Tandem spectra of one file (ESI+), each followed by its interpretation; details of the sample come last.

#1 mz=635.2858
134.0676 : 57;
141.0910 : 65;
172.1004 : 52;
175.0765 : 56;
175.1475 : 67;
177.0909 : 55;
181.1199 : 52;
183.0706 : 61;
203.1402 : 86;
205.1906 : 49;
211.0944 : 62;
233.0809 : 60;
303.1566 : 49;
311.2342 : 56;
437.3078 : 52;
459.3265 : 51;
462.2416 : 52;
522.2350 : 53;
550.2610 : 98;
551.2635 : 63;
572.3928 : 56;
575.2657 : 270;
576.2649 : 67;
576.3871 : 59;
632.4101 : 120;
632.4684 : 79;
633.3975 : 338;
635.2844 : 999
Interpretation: Tentative composition C37H39N4O6+. A better scan would help confirm this. RT 7.9 min.

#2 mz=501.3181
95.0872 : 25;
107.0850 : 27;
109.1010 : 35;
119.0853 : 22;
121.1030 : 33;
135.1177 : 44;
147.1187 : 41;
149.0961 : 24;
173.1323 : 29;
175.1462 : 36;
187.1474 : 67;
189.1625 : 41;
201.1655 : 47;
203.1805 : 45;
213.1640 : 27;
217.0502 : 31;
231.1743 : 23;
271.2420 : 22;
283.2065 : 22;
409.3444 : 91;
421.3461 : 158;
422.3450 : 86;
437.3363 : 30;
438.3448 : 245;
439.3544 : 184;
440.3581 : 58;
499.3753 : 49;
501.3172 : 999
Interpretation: Fragments with one fitting formula: 173.1323 C13H17+, 149.0961 C10H13O+, 119.0853 C9H11+, 109.1010 C8H13+, 107.0850 C8H11+. RT 8.0 min.

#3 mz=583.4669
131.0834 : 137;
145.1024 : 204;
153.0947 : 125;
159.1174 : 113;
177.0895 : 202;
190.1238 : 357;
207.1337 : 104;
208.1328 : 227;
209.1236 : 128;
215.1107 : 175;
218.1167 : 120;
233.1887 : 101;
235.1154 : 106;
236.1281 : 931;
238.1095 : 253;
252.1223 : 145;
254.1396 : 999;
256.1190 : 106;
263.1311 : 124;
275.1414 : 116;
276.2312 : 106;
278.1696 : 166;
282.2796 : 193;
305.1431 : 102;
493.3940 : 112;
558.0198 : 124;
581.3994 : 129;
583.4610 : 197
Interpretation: Fragments with one fitting formula: 159.1174 C12H15+. RT 8.4 min.

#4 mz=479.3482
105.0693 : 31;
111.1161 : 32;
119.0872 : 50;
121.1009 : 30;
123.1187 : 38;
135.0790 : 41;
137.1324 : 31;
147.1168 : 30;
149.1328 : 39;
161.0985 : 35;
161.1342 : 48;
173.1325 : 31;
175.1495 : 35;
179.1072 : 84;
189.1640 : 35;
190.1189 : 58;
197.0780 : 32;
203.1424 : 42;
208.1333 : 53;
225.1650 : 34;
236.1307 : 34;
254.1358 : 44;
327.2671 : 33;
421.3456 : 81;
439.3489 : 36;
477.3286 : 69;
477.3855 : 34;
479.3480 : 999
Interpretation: Tentative composition C30H48NaO3+. RT 8.3 min.

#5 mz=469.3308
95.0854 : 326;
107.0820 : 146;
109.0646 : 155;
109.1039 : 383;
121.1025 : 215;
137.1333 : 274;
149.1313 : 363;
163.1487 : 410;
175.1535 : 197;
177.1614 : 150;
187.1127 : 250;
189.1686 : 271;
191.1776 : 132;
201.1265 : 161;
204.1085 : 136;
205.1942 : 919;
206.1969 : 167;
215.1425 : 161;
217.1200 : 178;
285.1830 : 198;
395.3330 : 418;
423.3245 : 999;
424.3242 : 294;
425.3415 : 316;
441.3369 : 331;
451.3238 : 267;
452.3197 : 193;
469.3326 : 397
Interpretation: Tentative composition C30H45O4+. Another ion of the same compound would help confirm this. RT 7.9 min.

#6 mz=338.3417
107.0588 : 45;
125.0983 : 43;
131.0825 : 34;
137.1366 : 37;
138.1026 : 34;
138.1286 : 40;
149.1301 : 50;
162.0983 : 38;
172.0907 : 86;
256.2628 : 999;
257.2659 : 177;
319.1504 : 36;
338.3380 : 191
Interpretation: Tentative composition C22H44NO+. Confidence 0.81. RT 8.3 min.
Chance of each structure for C22H43NO [M+H]+: 0.26 N-cyclohexylhexadecanamide, CCCCCCCCCCCCCCCC(=O)NC1CCCCC1 | 0.74 none of these
Peak formulas, by exact mass: 338.3380 C22H44NO+ precursor | 256.2628 C16H34NO+ loss of C6H10

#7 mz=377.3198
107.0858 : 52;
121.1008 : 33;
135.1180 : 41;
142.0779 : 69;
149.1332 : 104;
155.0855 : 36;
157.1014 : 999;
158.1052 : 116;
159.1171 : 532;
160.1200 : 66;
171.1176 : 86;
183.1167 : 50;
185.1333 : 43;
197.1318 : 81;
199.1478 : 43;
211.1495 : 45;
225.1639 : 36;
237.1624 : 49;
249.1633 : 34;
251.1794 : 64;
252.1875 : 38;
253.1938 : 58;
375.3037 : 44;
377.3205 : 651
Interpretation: Tentative composition C28H41+. Confidence 0.75. RT 8.1 min.
Peak formulas, by exact mass: 377.3205 C28H41+ precursor | 253.1938 C19H25+ | 251.1794 C19H23+ | 237.1624 C18H21+ | 199.1478 C15H19+ | 197.1318 C15H17+ | 183.1167 C14H15+ | 171.1176 C13H15+ | 159.1171 C12H15+ | 157.1014 C12H13+ | 149.1332 C11H17+ | 107.0858 C8H11+

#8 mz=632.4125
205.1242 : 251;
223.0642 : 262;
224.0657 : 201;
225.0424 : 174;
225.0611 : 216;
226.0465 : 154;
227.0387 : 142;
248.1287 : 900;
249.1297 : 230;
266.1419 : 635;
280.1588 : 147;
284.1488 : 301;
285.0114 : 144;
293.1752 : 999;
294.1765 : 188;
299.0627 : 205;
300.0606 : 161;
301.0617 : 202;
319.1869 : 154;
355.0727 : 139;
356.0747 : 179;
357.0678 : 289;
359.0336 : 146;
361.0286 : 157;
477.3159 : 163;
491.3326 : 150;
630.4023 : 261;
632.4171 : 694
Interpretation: Tentative composition C36H58NO8+. A better scan would help confirm this. RT 8.2 min.

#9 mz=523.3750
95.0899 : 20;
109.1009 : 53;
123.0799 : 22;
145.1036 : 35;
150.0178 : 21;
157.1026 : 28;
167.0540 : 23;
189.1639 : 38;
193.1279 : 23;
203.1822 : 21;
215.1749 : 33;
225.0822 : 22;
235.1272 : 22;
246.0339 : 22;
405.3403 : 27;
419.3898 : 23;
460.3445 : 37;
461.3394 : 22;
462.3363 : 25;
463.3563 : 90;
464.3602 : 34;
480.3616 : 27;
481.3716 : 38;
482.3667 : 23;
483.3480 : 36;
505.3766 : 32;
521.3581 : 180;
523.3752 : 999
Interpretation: Tentative composition C32H52NaO4+. RT 8.1 min.

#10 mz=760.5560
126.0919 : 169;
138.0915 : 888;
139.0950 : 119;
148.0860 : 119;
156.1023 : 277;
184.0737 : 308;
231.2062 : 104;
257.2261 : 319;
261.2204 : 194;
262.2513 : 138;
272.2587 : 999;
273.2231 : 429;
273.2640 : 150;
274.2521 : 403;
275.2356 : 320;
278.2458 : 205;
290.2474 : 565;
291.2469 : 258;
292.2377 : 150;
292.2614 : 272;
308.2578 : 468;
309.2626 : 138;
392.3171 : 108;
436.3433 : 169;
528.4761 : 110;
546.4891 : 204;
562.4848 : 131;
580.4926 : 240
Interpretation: Neutral losses: C6H12O6 to 580.4926. Fragments with one fitting formula: 156.1023 C8H14NO2+, 148.0860 C8H10N3+, 138.0915 C8H12NO+, 126.0919 C7H12NO+. RT 7.9 min.

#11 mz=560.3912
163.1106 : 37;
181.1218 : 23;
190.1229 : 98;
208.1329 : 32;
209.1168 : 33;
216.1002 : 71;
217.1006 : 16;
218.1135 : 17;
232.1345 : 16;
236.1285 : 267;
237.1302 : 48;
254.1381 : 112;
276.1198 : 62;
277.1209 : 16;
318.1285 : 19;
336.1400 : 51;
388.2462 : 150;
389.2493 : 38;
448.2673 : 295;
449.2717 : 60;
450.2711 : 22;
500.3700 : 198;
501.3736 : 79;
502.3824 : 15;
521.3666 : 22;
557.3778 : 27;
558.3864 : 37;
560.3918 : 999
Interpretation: C31H55NNaO6+; most likely C31H55NO6 as [M+Na]+. No structure assigned. Confidence 0.81. RT 8.4 min.
Peak formulas, by exact mass: 500.3700 C29H51NNaO4+ loss of C2H4O2 | 448.2673 C23H39NNaO6+ | 388.2462 C21H35NNaO4+ | 336.1400 C15H23NNaO6+ | 276.1198 C13H19NNaO4+ | 254.1381 C13H20NO4+ | 236.1285 C13H18NO3+ | 216.1002 C11H15NNaO2+ | 209.1168 C12H17O3+ | 208.1329 C12H18NO2+ | 190.1229 C12H16NO+ | 181.1218 C11H17O2+ | 163.1106 C11H15O+

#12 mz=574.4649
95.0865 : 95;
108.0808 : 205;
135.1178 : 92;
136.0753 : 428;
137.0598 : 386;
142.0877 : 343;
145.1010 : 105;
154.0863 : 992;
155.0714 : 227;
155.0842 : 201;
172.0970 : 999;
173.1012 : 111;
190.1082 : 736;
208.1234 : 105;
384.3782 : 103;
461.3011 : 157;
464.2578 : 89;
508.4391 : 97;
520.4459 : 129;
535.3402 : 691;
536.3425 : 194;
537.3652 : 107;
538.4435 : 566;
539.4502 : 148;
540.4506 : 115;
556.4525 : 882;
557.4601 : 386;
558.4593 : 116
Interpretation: Neutral losses: 2 H2O to 538.4435. Fragments with one fitting formula: 172.0970 C8H14NO3+, 154.0863 C8H12NO2+, 145.1010 C11H13+, 108.0808 C7H10N+. RT 8.1 min.

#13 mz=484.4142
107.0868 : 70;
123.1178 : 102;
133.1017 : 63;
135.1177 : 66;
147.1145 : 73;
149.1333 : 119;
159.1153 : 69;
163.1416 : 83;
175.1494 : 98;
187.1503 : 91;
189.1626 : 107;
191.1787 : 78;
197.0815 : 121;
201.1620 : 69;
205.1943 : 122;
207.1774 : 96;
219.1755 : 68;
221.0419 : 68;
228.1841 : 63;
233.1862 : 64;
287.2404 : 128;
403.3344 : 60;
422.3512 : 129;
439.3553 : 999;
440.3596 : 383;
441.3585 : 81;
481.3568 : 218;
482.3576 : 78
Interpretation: Tentative composition C32H54NO2+. Confidence 0.81. RT 8.3 min.
Chance of each structure: 0.20 C=C(C)C1CCC=C2CCC3(C)C(CCC4C5(C)CCC(OC(C)=O)C(C)(C)C5CCC43C)C21 as [M+NH4]+ | 0.09 C=C(C)C1CCC2(COC(C)=O)CCC3(C)C(CCC4C5(C)CCC(N)C(C)(C)C5CCC43C)C12 as [M+H]+ | 0.03 C=C1CCC2(C)CCC3(C)C(=CCC4C5(C)CCC(OC(C)=O)C(C)(C)C5CCC43C)C2C1C as [M+NH4]+ | 0.68 none of these
Peak formulas, by exact mass: 439.3553 C30H47O2+ loss of C2H7N | 403.3344 C30H43+ loss of C2H11NO2 | 205.1943 C15H25+ | 191.1787 C14H23+ | 149.1333 C11H17+ | 133.1017 C10H13+

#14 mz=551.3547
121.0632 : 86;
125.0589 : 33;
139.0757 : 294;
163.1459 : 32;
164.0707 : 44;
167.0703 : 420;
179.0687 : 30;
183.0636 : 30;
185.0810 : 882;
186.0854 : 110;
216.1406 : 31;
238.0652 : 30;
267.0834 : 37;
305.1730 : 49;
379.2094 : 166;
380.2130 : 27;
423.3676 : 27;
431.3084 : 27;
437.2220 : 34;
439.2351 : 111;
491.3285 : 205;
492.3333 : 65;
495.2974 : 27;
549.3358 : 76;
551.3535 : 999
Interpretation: C29H52NaO8+; most likely C29H52O8 as [M+Na]+. No structure assigned. Confidence 0.83. RT 8.1 min.
Peak formulas, by exact mass: 551.3535 C29H52NaO8+ precursor | 379.2094 C19H32NaO6+ | 305.1730 C16H26NaO4+ | 267.0834 C11H16NaO6+ | 185.0810 C9H13O4+ | 167.0703 C9H11O3+ | 139.0757 C8H11O2+ | 121.0632 C6H10NaO+

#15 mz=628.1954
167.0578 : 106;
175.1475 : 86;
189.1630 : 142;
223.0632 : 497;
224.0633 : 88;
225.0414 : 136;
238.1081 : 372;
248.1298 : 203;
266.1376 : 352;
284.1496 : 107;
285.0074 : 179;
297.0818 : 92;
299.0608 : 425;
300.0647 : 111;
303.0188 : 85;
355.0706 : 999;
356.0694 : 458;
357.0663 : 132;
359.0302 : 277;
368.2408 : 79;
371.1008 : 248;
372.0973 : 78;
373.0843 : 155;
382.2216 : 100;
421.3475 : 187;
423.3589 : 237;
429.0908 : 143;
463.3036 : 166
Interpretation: Likely siloxane background ion. Confidence 0.95. RT 8.2 min.

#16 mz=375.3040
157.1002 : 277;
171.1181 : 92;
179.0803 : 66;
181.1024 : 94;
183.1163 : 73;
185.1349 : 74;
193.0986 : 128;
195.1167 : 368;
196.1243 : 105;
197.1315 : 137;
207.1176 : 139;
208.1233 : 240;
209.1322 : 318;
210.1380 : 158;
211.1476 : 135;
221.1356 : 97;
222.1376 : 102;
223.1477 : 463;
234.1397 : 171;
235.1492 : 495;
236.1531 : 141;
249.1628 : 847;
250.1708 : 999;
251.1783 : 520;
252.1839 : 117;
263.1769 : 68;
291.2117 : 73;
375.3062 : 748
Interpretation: Tentative composition C28H39+. A better scan would help confirm this. Confidence 0.76. RT 7.9 min.
Peak formulas, by exact mass: 375.3062 C28H39+ precursor | 291.2117 C22H27+ loss of C6H12 | 251.1783 C19H23+ | 250.1708 C19H22+• | 249.1628 C19H21+ | 234.1397 C18H18+• | 223.1477 C17H19+ | 211.1476 C16H19+ | 209.1322 C16H17+ | 207.1176 C16H15+ | 197.1315 C15H17+ | 196.1243 C15H16+• | 195.1167 C15H15+ | 183.1163 C14H15+ | 157.1002 C12H13+

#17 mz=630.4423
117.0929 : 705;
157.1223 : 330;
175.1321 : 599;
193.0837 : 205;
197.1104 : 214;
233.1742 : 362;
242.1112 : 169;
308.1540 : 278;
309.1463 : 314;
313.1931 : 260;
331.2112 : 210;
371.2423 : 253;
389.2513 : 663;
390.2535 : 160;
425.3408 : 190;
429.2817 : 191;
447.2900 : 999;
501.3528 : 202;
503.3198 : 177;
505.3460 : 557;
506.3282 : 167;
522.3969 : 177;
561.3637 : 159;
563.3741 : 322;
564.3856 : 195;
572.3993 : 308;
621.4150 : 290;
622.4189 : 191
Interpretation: Fragments with one fitting formula: 157.1223 C9H17O2+. RT 7.9 min.

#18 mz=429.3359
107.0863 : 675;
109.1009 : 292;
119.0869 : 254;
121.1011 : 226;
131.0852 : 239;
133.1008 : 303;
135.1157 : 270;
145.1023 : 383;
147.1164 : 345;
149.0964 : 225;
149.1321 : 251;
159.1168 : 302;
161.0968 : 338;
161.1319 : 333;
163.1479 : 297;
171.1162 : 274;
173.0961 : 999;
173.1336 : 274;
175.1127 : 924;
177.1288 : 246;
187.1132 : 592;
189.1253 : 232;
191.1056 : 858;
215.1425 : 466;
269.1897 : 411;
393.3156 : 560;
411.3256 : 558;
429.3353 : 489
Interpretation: C28H45O3+; most likely C28H44O3 as [M+H]+. No structure assigned. Class: Steroids and steroid derivatives. Confidence 0.77. RT 8.1 min.
Chance of each structure for C28H44O3 [M+H]+: 0.30 Ergosterol peroxide, CC(C)C(C)C=CC(C)C1CCC2C1(C)CCC1C23C=CC2(CC(O)CCC12C)OO3 | 0.09 CC(C)CC=CC(C)C1CCC2C1(C)CCC1C23C=CC2(CC(C)(O)CCC12C)OO3 | 0.04 CC(C)C(C)C=CC(C)C1CCC2(C)C1CCC1C3(C)CCC(O)CC34C=CC12OO4 | 0.57 none of these
Peak formulas, by exact mass: 429.3353 C28H45O3+ precursor | 411.3256 C28H43O2+ loss of H2O | 393.3156 C28H41O+ loss of 2 H2O | 269.1897 C19H25O+ | 215.1425 C15H19O+ | 191.1056 C12H15O2+ | 173.0961 C12H13O+ | 171.1162 C13H15+ | 163.1479 C12H19+ | 161.1319 C12H17+ | 161.0968 C11H13O+ | 159.1168 C12H15+ | 149.1321 C11H17+ | 149.0964 C10H13O+ | 147.1164 C11H15+ | 135.1157 C10H15+ | 133.1008 C10H13+ | 131.0852 C10H11+ | 121.1011 C9H13+ | 109.1009 C8H13+ | 107.0863 C8H11+

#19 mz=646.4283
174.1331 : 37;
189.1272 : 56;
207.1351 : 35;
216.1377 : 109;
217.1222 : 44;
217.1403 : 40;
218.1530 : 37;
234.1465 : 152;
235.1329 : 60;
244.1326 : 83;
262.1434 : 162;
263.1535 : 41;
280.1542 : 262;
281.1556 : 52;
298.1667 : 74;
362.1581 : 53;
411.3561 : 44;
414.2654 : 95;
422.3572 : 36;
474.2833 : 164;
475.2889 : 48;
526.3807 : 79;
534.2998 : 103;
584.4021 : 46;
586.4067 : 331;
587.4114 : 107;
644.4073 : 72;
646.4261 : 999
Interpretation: Tentative composition C35H61NNaO8+. Confidence 0.69. RT 8.4 min.
Peak formulas, by exact mass: 646.4261 C35H61NNaO8+ precursor | 586.4067 C33H57NNaO6+ loss of C2H4O2 | 584.4021 C34H57NaO6+• | 474.2833 C25H41NNaO6+ | 362.1581 C17H25NNaO6+ | 280.1542 C15H22NO4+ | 262.1434 C15H20NO3+ | 244.1326 C15H18NO2+ | 235.1329 C14H19O3+ | 234.1465 C12H21NNaO2+ | 218.1530 C14H20NO+ | 217.1222 C14H17O2+ | 216.1377 C14H18NO+ | 207.1351 C11H20NaO2+ | 189.1272 C13H17O+

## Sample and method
Sample origin: Atta texana
Instrument: maXis
Method: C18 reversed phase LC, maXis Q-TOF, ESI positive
Extract: dichloromethane-methanol (2:1)
Setting: fungus garden layer D
Material: fungus garden
Dataset: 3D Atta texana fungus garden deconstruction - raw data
Tags: Atta texana, Fungus-growing Atta texana
